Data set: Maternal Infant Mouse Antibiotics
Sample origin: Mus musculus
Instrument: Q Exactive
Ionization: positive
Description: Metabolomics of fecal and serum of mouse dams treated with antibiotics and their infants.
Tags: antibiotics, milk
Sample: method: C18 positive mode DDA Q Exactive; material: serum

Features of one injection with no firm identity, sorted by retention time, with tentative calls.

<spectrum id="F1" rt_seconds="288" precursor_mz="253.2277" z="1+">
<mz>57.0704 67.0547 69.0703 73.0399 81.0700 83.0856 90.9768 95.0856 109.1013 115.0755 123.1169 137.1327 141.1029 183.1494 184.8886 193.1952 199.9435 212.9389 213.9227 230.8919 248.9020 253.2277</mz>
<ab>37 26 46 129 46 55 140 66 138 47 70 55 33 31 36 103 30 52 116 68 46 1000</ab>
<annotation>"C4H9+" "C5H7+" "C5H9+" "C2H5N2O+" "C6H9+" "C6H11+" "" "C7H11+" "C8H13+" "" "C9H15+" "C10H17+" "C7H13N2O+" "C10H19N2O+" "" "C14H25+" "" "" "" "" "" "C15H29N2O+ (precursor)"</annotation>
</spectrum>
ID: Tentative composition C15H29N2O+.

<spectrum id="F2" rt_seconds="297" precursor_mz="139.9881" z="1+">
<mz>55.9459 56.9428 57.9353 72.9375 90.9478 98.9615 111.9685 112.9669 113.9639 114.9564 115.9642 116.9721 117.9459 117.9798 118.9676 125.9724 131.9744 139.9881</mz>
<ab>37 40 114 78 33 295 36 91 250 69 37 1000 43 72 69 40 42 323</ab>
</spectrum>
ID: Likely inorganic or metal-containing ion.

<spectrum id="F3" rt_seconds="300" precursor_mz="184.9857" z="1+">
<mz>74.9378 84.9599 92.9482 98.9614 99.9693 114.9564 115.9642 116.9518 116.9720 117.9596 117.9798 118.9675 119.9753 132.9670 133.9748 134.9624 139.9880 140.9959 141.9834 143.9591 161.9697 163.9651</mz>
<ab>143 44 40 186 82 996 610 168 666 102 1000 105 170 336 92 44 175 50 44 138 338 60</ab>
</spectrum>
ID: Likely inorganic or metal-containing ion.
